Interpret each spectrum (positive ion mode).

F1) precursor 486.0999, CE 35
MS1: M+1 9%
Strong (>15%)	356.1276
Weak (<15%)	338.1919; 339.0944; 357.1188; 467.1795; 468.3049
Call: Tentative formulas, best first: C27H20NO6S+ (68% of fragment height). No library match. Eluted at 24.7 min.

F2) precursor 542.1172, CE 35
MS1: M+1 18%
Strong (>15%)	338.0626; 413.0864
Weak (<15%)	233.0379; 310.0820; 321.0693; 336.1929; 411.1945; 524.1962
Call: Tentative formulas, best first: C26H21N3NaO9+ (83% of fragment height). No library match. Eluted at 24.8 min.

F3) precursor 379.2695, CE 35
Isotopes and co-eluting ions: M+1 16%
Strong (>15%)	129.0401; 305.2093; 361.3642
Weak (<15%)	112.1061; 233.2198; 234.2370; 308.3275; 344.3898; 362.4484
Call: Tentative formulas, best first: C20H35N4O3+ (51% of fragment height). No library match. Eluted at 25.4 min.

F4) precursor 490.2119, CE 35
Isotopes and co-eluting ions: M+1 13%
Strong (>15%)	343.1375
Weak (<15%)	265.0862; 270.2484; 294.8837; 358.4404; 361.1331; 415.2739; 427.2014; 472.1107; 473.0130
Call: Tentative formulas, best first: C18H36NO14+ (54% of fragment height); C22H38NO7P2+ (58% of fragment height). If right, neutral C18H32O14, [M+NH4]+. If C18H36NO14+: fragment formulas: 361.1331 C12H25O12+, 343.1375 C16H23O8+, 265.0862 C17H13O3+. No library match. Eluted at 26.7 min.

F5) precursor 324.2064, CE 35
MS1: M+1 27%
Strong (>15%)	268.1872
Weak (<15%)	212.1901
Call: Best ion formula, uncertain: C20H26N3O+. This scan alone may not settle the call. Some main peaks are unassigned, so the spectrum may be mixed. Eluted at 27.4 min.

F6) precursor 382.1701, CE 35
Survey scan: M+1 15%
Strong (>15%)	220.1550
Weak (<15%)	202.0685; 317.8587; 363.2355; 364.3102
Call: Tentative formulas, best first: C15H28NO10+ (61% of fragment height). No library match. Eluted at 28.6 min.

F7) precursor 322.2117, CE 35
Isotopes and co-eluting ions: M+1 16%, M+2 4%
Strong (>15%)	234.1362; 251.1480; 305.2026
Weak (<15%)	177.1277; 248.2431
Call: Best ion formula, uncertain: C17H28N3O3+. This scan alone may not settle the call. Some main peaks are unassigned, so the spectrum may be mixed. Eluted at 28.6 min.

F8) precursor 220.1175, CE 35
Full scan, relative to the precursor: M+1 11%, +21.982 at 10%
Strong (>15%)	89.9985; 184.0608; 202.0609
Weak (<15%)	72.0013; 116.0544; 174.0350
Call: Best ion formula, uncertain: C9H18NO5+. This scan alone may not settle the call. Some main peaks are unassigned, so the spectrum may be mixed. Eluted at 30.1 min.

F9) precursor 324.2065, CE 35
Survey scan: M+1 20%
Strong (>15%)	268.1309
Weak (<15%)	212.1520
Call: Best ion formula, uncertain: C20H26N3O+. This scan alone may not settle the call. Some main peaks are unassigned, so the spectrum may be mixed. Eluted at 33.1 min.

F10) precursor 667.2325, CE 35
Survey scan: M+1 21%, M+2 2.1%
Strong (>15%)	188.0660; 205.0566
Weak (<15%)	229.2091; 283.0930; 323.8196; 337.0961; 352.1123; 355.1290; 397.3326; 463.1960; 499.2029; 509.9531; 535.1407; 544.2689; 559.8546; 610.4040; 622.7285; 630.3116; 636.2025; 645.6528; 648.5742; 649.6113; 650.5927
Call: Tentative formulas, best first: C34H39N2O10S+ (63% of fragment height). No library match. Eluted at 33.3 min.

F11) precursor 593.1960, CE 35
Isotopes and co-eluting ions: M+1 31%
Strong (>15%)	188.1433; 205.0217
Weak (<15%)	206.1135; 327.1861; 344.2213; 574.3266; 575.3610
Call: Tentative formulas, best first: C27H33N2O13+ (82% of fragment height). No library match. Eluted at 33.6 min.

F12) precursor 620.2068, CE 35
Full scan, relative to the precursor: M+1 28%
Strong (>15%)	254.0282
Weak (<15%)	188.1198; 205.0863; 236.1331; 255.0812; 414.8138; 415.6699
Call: Tentative formulas, best first: C19H44NO17P2+ (81% of fragment height). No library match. Eluted at 33.8 min.

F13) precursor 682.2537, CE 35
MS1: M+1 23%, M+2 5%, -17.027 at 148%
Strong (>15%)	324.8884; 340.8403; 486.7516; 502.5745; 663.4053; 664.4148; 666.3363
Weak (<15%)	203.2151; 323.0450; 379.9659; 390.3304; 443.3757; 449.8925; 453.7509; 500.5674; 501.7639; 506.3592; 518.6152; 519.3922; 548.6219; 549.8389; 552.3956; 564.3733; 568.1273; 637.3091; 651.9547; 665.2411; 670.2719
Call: Best ion formula, uncertain: C28H44NO18+. This ion alone may not settle the call. Some main peaks are unassigned, so the spectrum may be mixed. Eluted at 35.4 min.

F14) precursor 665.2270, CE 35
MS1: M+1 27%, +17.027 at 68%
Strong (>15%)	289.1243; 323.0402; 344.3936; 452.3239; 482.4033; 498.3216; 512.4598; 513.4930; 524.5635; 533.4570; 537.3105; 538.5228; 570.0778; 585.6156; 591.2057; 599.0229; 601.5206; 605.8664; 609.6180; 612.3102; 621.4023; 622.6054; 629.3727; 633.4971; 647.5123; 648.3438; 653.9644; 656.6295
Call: Best ion formula, uncertain: C28H41O18+. This scan alone may not settle the call. Some main peaks are unassigned, so the spectrum may be mixed. Eluted at 35.5 min.

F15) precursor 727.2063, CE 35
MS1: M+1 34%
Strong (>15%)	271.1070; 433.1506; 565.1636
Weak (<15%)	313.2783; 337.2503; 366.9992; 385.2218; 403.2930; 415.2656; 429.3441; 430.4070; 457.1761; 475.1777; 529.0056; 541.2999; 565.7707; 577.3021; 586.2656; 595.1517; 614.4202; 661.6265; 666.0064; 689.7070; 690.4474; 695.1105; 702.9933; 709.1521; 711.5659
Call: Best ion formula, uncertain: C32H39O19+. Eluted at 36.6 min.

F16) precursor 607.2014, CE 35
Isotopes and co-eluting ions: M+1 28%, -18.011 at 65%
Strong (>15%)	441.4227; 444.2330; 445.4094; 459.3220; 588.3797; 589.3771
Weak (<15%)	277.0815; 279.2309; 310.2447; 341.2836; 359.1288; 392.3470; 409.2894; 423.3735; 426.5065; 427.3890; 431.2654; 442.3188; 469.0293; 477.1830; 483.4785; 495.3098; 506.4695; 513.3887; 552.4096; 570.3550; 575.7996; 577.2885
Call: Best ion formula, uncertain: C29H35O14+. Some main peaks are unassigned, so the spectrum may be mixed. Eluted at 41.0 min.

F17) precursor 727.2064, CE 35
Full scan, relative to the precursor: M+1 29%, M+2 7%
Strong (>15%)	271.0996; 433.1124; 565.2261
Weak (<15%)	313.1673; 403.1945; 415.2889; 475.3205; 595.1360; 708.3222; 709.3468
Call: Tentative formulas, best first: C24H43N2O21S+ (91% of fragment height); C26H40N4O18P+ (91% of fragment height). If right, neutral C24H42N2O21S, [M+H]+. If C24H43N2O21S+: fragment formulas: 433.1124 C13H25N2O12S+, 271.0996 C13H19O4S+. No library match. Eluted at 42.4 min.

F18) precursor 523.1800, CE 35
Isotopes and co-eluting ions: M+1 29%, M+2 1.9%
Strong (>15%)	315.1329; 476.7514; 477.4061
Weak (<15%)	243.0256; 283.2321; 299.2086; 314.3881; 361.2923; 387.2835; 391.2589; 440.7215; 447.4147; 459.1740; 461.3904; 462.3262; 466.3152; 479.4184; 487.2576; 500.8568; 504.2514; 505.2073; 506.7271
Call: Best ion formula, uncertain: C25H31O12+. This scan alone may not settle the call. Some main peaks are unassigned, so the spectrum may be mixed. Eluted at 42.4 min.

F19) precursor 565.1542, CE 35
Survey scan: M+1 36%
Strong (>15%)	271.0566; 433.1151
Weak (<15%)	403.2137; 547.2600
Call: Ion formula C26H29O14+; adduct and structure open. Eluted at 42.5 min.

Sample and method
Listed for the study as a whole: Petroselinum crispum, blank sample
Mass spectrometer: LTQ-FT (Thermo Fisher Scientific)
Run details: treatment: cultivation shelf grown, 34S labeled; cultivar: Paramount; tissue: root; organism: Petroselinum crispum
Dataset: LC-MS analysis of parsley
